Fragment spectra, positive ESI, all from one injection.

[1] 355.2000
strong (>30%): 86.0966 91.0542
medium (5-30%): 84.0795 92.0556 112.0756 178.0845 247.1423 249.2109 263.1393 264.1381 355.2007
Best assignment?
Ion formula C21H27N2O3+; adduct and structure open. A better scan would help confirm this. Elutes at 95 s.
Peak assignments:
  355.2007: C21H27N2O3+ (precursor)
  264.1381: C18H18NO+ loss of C3H9NO2
  263.1393: C14H19N2O3+ loss of C7H8
  247.1423: C14H19N2O2+
  112.0756: C6H10NO+
  91.0542: C7H7+
  86.0966: C5H12N+

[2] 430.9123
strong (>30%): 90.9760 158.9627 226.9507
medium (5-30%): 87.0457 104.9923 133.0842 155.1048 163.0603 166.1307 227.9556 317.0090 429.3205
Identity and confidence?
Reads as inorganic or metal-containing ion. Elutes at 19 s.

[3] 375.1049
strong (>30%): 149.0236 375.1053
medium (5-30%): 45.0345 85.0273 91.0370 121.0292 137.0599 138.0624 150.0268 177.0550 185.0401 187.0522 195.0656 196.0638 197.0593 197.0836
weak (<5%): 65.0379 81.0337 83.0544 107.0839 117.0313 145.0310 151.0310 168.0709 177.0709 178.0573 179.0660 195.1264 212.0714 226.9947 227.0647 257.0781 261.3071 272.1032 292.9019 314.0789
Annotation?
Tentative composition C18H16N4NaO4+. Elutes at 152 s.
Peak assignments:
  375.1053: C18H16N4NaO4+ (precursor)
  197.0593: C13H9O2+
  177.0550: C10H9O3+
  149.0236: C8H5O3+
  137.0599: C8H9O2+
  117.0313: C6H6NaO+
  85.0273: C4H5O2+
  65.0379: C5H5+

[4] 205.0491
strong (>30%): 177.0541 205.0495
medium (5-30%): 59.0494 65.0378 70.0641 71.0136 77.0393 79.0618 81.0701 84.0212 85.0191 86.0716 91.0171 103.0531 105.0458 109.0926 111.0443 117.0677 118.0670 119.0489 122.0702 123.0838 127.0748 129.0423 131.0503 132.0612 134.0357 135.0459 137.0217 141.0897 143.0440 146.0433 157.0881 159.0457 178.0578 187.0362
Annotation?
Precursor loses CO to 177.0541, C3H2O3 to 119.0489. By mass alone: 143.0440 C5H7N2O3+, 122.0702 C6H8N3+, 111.0443 C6H7O2+, 81.0701 C6H9+, 65.0378 C5H5+, 59.0494 C3H7O+. Formula: undetermined. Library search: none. Elutes at 153 s.

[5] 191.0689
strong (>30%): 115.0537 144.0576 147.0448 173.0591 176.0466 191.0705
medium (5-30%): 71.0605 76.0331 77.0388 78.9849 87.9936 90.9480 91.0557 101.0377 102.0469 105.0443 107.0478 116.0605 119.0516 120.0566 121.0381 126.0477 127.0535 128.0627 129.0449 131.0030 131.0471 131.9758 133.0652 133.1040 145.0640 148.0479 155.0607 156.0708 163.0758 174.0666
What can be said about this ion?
Likely formula C11H10O3 ([M+H]+, ion C11H11O3+). A better scan would help confirm this. Elutes at 147 s.
Ranked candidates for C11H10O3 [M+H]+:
  1,4,5-trihydroxy-7-methylnaphthalene, Cc1cc(O)c2c(O)ccc(O)c2c1 0.06
  1,4,5-Naphthalenetriol, 2-methyl-, Cc1cc(O)c2c(O)cccc2c1O 0.04
  none of these 0.90
Peak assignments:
  191.0705: C11H11O3+ (precursor)
  176.0466: C10H8O3+•
  174.0666: C11H10O2+•
  173.0591: C11H9O2+ loss of H2O
  163.0758: C10H11O2+ loss of CO
  147.0448: C9H7O2+ loss of C2H4O
  145.0640: C10H9O+ loss of CH2O2
  144.0576: C10H8O+•
  133.0652: C9H9O+ loss of C2H2O2
  128.0627: C10H8+•
  127.0535: C10H7+ loss of CH2O2 + H2O
  120.0566: C8H8O+•
  115.0537: C9H7+ loss of C2H4O3
  102.0469: C8H6+•
  101.0377: C8H5+ loss of C3H6O3
  77.0388: C6H5+

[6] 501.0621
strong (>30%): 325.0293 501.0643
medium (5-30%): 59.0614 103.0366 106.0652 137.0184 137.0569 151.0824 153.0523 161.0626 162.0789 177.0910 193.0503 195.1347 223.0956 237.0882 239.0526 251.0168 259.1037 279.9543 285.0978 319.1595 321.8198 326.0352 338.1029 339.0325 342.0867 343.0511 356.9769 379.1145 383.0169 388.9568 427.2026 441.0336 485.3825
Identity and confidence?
Ion formula C21H18NaO13+; adduct and structure open. A better scan would help confirm this. Elutes at 154 s.

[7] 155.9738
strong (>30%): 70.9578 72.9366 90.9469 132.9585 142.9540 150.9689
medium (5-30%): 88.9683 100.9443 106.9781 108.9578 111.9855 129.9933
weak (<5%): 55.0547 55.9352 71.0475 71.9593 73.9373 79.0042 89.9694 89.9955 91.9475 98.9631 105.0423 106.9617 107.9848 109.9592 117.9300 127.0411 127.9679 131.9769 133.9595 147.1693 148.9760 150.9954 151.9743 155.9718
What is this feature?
Reads as inorganic or metal-containing ion. Elutes at 114 s.

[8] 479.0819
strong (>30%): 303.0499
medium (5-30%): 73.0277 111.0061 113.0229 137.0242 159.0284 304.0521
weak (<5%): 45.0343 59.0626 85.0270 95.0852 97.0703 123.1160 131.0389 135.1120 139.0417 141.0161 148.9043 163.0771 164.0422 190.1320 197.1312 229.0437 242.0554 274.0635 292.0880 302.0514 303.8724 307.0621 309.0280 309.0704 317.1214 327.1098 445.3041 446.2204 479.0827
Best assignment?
[M+H]+ of C21H18O13; probably Quercetin-3-O-glucuronide, O=C(O)C1OC(Oc2c(-c3ccc(O)c(O)c3)oc3cc(O)cc(O)c3c2=O)C(O)C(O)C1O or a near isomer. Class: Flavonoids. A better scan would help confirm this. Elutes at 160 s.
Ranked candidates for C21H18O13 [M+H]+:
  Quercetin-3-O-glucuronide, O=C(O)C1OC(Oc2c(-c3ccc(O)c(O)c3)oc3cc(O)cc(O)c3c2=O)C(O)C(O)C1O 0.72
  none of these 0.28
Peak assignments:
  479.0827: C21H19O13+ (precursor)
  303.0499: C15H11O7+
  159.0284: C6H7O5+
  113.0229: C5H5O3+
  95.0852: C7H11+
  73.0277: C3H5O2+

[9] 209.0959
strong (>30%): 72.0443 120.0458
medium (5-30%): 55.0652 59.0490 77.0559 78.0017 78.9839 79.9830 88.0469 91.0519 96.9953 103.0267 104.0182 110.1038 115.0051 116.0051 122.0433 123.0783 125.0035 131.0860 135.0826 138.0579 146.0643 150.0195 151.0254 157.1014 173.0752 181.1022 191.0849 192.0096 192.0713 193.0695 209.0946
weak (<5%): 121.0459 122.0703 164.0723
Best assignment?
Tentative composition C7H17N2O3S+. A better scan would help confirm this. Elutes at 162 s.
Peak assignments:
  209.0946: C7H17N2O3S+ (precursor)
  191.0849: C7H15N2O2S+ loss of H2O
  138.0579: C4H12NO2S+ loss of C3H5NO
  135.0826: C6H15OS+ loss of CH2N2O2
  96.9953: CH5O3S+
  78.9839: CH3O2S+
  72.0443: C3H6NO+
  59.0490: C3H7O+

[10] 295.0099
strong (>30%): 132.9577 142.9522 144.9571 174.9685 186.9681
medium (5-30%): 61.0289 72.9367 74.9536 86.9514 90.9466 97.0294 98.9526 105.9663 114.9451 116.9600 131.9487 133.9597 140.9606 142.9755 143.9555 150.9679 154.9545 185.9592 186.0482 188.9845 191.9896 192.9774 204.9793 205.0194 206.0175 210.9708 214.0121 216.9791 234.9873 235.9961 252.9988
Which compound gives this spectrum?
Reads as inorganic or metal-containing ion. Elutes at 103 s.

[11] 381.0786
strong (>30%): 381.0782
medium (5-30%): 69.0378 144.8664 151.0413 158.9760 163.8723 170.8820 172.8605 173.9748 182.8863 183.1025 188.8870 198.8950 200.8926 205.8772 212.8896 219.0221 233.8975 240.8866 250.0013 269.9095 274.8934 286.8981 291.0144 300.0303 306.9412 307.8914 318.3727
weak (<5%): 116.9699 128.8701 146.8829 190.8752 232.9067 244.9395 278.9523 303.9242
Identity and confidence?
Reads as inorganic or metal-containing ion. Elutes at 113 s.

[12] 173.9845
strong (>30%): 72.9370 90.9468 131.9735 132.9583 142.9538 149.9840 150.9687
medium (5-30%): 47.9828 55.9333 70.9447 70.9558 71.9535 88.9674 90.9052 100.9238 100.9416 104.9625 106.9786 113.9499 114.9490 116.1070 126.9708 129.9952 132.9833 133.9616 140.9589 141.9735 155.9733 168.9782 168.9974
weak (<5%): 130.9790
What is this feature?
Reads as inorganic or metal-containing ion. Elutes at 103 s.

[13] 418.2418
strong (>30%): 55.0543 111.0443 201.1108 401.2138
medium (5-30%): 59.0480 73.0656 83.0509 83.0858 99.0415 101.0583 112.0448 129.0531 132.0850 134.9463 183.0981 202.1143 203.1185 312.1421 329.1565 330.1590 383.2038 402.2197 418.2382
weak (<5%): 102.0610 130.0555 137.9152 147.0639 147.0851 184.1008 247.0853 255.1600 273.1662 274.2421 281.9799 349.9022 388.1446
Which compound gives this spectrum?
Tentative composition C20H36NO8+. A better scan would help confirm this. Elutes at 210 s.

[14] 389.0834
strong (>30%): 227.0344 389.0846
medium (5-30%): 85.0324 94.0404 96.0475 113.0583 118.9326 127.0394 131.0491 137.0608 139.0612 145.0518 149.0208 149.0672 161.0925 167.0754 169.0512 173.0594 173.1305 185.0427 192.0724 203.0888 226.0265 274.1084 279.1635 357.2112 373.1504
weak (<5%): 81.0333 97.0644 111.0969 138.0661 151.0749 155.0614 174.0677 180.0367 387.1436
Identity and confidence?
Likely formula C17H18O9 ([M+Na]+, ion C17H18NaO9+). Elutes at 153 s.

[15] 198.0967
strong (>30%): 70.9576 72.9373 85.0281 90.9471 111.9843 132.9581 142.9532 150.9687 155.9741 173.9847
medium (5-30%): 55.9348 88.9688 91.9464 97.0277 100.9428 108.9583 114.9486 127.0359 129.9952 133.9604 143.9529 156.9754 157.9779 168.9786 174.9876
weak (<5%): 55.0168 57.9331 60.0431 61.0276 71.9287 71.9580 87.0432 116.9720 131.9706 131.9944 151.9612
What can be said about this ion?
Reads as inorganic or metal-containing ion. Elutes at 103 s.

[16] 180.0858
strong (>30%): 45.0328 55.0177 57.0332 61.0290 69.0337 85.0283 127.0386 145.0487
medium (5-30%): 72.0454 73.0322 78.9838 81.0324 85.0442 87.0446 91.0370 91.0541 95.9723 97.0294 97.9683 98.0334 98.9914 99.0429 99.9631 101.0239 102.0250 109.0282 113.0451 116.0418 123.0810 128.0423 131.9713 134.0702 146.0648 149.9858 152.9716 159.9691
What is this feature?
Tentatively 1,6-anhydro-b-glucose, OC1C2COC(O2)C(O)C1O or a related isomer (C6H10O5, [M+NH4]+). Elutes at 106 s.
Ranked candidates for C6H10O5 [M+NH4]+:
  1,6-anhydro-b-glucose, OC1C2COC(O2)C(O)C1O 0.58
  2,8-dioxabicyclo[3.2.1]octane-4,6,7-triol, OC1COC2OC1C(O)C2O 0.03
  none of these 0.39
Peak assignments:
  145.0487: C6H9O4+ loss of H2O + NH3
  127.0386: C6H7O3+ loss of 2 H2O + NH3
  109.0282: C6H5O2+ loss of H9NO3
  101.0239: C4H5O3+ loss of C2H9NO2
  87.0446: C4H7O2+ loss of C2H7NO3
  85.0283: C4H5O2+ loss of C2H9NO3
  81.0324: C5H5O+ loss of CH9NO4
  69.0337: C4H5O+
  61.0290: C2H5O2+
  57.0332: C3H5O+
  55.0177: C3H3O+
  45.0328: C2H5O+

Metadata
Species: Nepenthes x ventrata
Acquired on: Bruker Daltonics maXis series
Study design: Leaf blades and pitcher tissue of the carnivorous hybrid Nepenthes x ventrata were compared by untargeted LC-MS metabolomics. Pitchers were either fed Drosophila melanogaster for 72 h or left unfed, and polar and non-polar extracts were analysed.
Material: leaf blade
Treatment: fed Drosophila melanogaster
Time: 72 h
Method: diluted 1:10 injection, positive mode
Extract: non-polar (MTBE)
Project: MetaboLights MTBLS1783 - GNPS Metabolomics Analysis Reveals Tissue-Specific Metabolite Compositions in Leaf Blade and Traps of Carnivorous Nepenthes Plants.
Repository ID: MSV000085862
